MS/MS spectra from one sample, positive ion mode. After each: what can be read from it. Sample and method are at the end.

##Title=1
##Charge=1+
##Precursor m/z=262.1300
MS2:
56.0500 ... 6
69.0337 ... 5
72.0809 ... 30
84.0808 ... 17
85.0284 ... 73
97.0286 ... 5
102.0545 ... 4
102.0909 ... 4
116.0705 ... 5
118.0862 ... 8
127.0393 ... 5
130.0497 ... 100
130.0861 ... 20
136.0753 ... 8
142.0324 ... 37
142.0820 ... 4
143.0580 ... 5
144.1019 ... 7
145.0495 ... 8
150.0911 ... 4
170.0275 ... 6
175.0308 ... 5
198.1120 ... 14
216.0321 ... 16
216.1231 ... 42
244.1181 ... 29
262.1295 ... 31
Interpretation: Ion formula probably C11H20NO6+. RT 27 s.
Peak assignments: m/z 56.0500 C3H6N+; m/z 69.0337 C4H5O+; m/z 72.0809 C4H10N+; m/z 84.0808 C5H10N+; m/z 85.0284 C4H5O2+; m/z 97.0286 C5H5O2+; m/z 102.0545 C4H8NO2+; m/z 102.0909 C5H12NO+; m/z 116.0705 C5H10NO2+; m/z 118.0862 C5H12NO2+; m/z 127.0393 C6H7O3+; m/z 130.0497 C5H8NO3+; m/z 130.0861 C6H12NO2+; m/z 136.0753 C8H10NO+; m/z 144.1019 C7H14NO2+; m/z 145.0495 C6H9O4+; m/z 150.0911 C9H12NO+; m/z 198.1120 C10H16NO3+ loss of CH2O2 + H2O; m/z 216.1231 C10H18NO4+ loss of CH2O2; m/z 244.1181 C11H18NO5+ loss of H2O; m/z 262.1295 precursor

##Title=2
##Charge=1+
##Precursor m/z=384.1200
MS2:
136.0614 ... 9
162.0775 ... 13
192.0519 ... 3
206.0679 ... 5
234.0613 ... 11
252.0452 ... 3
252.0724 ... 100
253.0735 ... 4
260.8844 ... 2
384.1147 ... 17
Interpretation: Small ions: 162.0775 C7H8N5+, 136.0614 C5H6N5+. No formula scored well. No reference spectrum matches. RT 35 s.

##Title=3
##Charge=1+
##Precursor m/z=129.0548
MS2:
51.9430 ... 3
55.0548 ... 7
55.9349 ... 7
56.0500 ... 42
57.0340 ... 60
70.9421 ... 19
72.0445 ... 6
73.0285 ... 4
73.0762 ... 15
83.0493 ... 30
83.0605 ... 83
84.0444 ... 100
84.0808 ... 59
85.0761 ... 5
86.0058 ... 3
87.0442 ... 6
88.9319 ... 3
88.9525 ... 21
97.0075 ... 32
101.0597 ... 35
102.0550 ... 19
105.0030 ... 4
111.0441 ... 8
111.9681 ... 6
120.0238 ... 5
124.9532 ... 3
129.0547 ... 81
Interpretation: Neutral losses: CO to 101.0597, CH2O2 to 83.0493. Small ions: 111.0441 C6H7O2+, 101.0597 C5H9O2+, 87.0442 C4H7O2+, 84.0444 C4H6NO+, 83.0605 C4H7N2+, 83.0493 C5H7O+, 72.0445 C3H6NO+, 57.0340 C3H5O+, 56.0500 C3H6N+, 55.0548 C4H7+. Possible markers: 84.0444 (glutamate or glutamine fragment). No formula scored well. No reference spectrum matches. RT 37 s.

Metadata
Sample origin: Homo sapiens
MS platform: Q Exactive
This injection: method: C18 positive mode Q Exactive; time: Visit2; clinical group: sleep deprivation; sampling clock time: 11:15; material: blood plasma; extract: methanol-water (4:1)
Data set: ONR Primary - Human-Plasma
MassIVE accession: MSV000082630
